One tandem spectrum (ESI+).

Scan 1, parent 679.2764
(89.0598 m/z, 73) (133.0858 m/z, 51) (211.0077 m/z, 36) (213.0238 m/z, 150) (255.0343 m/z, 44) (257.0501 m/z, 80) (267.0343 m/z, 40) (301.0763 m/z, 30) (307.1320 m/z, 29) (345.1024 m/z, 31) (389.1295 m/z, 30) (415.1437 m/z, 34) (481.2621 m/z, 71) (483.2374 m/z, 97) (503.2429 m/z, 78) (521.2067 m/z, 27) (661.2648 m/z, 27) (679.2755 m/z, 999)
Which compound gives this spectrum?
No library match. Formula: undetermined. Losses from the precursor: H2O to 661.2648. Fragments with one fitting formula: 133.0858 C6H13O3+, 89.0598 C4H9O2+. Energy setting: 30.

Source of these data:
Study organism: Homo sapiens
Project: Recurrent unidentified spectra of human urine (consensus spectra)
